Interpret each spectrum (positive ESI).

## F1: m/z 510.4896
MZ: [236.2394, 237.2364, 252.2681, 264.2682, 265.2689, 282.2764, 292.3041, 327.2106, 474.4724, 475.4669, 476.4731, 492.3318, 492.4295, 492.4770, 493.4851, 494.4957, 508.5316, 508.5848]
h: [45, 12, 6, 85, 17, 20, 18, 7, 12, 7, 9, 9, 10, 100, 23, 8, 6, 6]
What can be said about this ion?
C32H64NO3+; most likely C32H63NO3 as [M+H]+. No structure assigned. Class: Sphingolipids. A better scan would help confirm this. Retention 9.3 min.

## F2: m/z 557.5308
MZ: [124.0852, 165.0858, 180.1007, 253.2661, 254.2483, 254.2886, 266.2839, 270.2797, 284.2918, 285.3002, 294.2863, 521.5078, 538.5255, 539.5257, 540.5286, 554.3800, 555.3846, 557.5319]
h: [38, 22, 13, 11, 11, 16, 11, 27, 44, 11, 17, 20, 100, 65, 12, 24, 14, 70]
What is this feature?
Neutral losses: 2 H2O to 521.5078. Tentative composition C34H70NO4+. What was isolated is the M+1 isotope of that ion. Retention 9.3 min.

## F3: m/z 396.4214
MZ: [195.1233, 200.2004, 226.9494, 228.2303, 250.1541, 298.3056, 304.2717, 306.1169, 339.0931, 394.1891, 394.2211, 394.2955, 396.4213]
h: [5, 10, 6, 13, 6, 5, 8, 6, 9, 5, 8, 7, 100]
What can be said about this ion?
Tentative composition C26H54NO+. A better scan would help confirm this. Retention 9.4 min.

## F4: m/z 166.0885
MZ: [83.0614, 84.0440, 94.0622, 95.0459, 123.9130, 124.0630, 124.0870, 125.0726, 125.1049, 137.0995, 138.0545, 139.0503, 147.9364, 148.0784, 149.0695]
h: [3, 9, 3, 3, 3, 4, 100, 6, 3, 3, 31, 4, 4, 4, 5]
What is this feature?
No formula scored well. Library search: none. Retention 9.4 min.

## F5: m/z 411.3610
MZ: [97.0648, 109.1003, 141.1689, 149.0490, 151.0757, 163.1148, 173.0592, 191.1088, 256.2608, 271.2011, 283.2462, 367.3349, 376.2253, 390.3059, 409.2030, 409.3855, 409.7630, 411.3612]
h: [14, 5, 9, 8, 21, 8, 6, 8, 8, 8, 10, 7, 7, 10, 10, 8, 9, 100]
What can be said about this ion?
Tentative composition C29H47O+. A better scan would help confirm this. Retention 9.5 min.

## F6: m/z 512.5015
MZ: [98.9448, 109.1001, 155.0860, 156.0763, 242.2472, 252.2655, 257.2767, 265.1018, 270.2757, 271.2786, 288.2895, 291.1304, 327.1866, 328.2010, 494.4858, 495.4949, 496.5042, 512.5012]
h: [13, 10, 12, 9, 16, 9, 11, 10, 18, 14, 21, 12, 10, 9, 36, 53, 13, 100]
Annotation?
The ion is C32H66NO3+. A better scan would help confirm this. Retention 9.5 min.

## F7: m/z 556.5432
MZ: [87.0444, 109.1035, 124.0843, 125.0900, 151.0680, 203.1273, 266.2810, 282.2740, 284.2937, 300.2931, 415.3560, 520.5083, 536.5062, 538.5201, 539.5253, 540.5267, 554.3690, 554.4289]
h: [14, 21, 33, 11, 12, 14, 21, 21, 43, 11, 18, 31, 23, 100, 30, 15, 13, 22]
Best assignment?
Fragments with one fitting formula: 87.0444 C4H7O2+. No formula scored well. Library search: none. Retention 9.5 min.

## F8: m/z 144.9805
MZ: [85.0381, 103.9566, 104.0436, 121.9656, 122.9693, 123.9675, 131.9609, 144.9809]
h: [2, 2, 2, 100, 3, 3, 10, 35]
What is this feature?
Reads as inorganic or metal-containing ion. Retention 9.5 min.

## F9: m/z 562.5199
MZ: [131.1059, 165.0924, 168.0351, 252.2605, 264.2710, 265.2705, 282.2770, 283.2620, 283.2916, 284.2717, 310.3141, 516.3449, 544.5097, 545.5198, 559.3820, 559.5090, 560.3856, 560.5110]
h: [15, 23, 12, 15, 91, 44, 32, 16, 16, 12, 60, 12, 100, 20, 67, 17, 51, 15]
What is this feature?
Neutral losses: H2O to 544.5097. Main product ions: 544.5097 C36H66NO2+, 283.2620 C18H35O2+, 131.1059 C7H15O2+. C36H68NO3+; most likely C36H67NO3 as [M+H]+. No structure assigned. Retention 9.5 min.

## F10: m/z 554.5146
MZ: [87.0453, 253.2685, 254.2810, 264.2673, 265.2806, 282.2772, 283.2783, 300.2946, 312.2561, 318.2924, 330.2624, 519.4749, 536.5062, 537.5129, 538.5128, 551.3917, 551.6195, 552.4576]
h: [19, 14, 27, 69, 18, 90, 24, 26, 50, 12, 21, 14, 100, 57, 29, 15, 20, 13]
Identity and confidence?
Main product ions: 519.4749 C34H63O3+, 330.2624 C18H36NO4+, 264.2673 C18H34N+. The ion is C34H68NO4+. Retention 9.5 min.

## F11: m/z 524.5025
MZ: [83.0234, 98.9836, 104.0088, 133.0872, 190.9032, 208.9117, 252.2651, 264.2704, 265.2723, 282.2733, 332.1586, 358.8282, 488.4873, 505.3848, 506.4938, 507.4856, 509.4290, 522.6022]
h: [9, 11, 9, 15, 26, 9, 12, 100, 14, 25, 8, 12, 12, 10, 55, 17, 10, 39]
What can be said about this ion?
The ion is C33H66NO3+. Retention 9.5 min.

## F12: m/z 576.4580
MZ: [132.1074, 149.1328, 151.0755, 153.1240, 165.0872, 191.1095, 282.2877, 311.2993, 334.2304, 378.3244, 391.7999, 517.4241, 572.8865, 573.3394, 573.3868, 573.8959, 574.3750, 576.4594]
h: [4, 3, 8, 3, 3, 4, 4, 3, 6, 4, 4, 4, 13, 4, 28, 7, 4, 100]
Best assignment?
Tentative composition C33H63NNaO5+. This ion alone may not settle the call. Retention 9.5 min.

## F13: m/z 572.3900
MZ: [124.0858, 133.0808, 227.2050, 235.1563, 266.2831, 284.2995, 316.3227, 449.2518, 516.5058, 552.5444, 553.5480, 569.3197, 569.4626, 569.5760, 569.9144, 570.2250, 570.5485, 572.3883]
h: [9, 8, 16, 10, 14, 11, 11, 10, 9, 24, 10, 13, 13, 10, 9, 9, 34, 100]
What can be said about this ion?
No formula scored well. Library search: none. Retention 9.6 min.

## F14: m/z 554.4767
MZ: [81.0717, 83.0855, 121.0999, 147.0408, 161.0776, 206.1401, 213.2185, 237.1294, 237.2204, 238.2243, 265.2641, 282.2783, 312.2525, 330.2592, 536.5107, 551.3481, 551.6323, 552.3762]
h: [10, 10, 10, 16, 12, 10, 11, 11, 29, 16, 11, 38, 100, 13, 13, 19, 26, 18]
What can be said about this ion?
Tentative composition C33H64NO5+. Retention 9.6 min.
Possible structures for C33H63NO5 [M+H]+ (probability): Topostin B-553, CCCCCCCCCCCCCC(CC(=O)NCC(=O)O)OC(=O)CCCCCCCCCCCC(C)C: 0.19; 2-(9-tetradecanoyloxyheptadecanoylamino)acetic acid, CCCCCCCCCCCCCC(=O)OC(CCCCCCCC)CCCCCCCC(=O)NCC(=O)O: 0.04; 2-(9-undecanoyloxyicosanoylamino)acetic acid, CCCCCCCCCCCC(CCCCCCCC(=O)NCC(=O)O)OC(=O)CCCCCCCCCC: 0.04; 2-(7-octadecanoyloxytridecanoylamino)acetic acid, CCCCCCCCCCCCCCCCCC(=O)OC(CCCCCC)CCCCCC(=O)NCC(=O)O: 0.04; 2-(8-heptadecanoyloxytetradecanoylamino)acetic acid, CCCCCCCCCCCCCCCCC(=O)OC(CCCCCC)CCCCCCC(=O)NCC(=O)O: 0.04; none of these: 0.65

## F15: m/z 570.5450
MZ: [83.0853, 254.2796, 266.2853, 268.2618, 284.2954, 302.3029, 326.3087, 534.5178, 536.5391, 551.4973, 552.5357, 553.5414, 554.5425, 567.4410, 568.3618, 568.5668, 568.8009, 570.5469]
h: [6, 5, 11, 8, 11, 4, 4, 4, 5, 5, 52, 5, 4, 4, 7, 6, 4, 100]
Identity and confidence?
Neutral losses: H2O to 552.5357. Fragment formulas: 552.5357 C35H70NO3+, 284.2954 C18H38NO+, 83.0853 C6H11+. Probably Cer 35:0;O3, C35H71NO4, as [M+H]+. Retention 9.6 min.

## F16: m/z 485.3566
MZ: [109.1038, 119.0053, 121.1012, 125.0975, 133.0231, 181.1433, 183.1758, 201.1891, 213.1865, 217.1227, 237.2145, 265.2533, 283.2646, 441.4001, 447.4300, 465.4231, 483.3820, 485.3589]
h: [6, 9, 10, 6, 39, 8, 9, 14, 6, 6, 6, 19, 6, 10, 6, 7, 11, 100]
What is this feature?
Fragments with one fitting formula: 121.1012 C9H13+. No formula scored well. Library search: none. Retention 9.6 min.

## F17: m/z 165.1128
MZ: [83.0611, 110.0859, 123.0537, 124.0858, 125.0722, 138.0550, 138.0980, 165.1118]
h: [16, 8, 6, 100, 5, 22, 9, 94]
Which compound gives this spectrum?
Tentative composition C8H13N4+. A better scan would help confirm this. Retention 9.6 min.

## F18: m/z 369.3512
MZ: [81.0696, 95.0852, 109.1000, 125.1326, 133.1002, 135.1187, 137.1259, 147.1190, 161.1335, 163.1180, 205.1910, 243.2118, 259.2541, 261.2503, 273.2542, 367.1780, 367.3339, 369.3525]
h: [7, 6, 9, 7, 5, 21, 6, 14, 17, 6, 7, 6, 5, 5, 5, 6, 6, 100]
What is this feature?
The ion is C27H45+. Retention 9.7 min.

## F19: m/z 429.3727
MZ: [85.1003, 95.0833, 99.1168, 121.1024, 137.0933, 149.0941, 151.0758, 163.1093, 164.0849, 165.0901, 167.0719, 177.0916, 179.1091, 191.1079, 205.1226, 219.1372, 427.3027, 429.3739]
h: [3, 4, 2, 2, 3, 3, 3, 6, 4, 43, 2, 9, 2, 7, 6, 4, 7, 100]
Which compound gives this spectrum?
The ion is C29H49O2+. A better scan would help confirm this. Retention 9.7 min.

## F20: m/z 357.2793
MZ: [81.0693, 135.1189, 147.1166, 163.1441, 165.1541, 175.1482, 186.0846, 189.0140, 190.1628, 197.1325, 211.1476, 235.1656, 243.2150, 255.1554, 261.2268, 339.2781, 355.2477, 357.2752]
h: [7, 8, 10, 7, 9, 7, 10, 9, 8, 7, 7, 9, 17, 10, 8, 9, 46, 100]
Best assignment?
Fragments with one fitting formula: 147.1166 C11H15+, 81.0693 C6H9+. No formula scored well. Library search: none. Retention 9.7 min.

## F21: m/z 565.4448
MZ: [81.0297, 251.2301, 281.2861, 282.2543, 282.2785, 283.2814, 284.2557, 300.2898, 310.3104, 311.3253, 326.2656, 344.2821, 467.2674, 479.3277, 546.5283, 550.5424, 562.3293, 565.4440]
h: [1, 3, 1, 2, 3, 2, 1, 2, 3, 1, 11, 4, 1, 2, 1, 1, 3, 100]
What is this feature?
Tentative composition C32H62NaO6+. This ion alone may not settle the call. Retention 9.7 min.

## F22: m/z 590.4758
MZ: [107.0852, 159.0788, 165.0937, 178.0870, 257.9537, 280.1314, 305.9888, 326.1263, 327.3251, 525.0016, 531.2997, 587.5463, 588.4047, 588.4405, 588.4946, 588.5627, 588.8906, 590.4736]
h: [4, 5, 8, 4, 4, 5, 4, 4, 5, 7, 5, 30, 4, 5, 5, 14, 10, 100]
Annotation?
Tentative composition C34H65NNaO5+. This ion alone may not settle the call. Retention 9.7 min.

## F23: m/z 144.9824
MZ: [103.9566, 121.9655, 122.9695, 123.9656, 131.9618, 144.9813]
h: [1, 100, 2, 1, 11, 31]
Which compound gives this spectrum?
Reads as inorganic or metal-containing ion. Retention 9.8 min.

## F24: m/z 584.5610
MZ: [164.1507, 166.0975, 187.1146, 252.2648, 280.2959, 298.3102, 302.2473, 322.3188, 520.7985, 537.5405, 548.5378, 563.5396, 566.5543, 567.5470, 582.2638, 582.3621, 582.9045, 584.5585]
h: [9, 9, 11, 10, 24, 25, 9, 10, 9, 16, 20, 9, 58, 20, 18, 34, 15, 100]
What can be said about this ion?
Neutral losses: 2 H2O to 548.5378. Tentative composition C36H74NO4+. Retention 9.9 min.

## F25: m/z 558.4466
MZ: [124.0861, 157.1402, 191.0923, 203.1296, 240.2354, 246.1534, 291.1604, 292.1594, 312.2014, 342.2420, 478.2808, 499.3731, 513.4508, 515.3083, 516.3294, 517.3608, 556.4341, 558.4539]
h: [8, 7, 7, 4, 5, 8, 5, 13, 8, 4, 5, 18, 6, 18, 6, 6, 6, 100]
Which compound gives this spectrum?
Neutral losses: C3H9N to 499.3731. Fragments with one fitting formula: 124.0861 C6H10N3+. No formula scored well. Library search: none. Retention 10.0 min.

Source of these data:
Sample origin: Homo sapiens
Acquired on: maXis impact HD
Study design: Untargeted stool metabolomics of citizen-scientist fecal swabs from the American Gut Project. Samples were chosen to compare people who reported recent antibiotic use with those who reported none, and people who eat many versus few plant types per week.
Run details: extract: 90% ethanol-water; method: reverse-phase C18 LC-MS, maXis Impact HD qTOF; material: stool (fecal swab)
Dataset: American Gut Phase 1 - Metabolomics
Tags: human, stool, fecal, metabolome
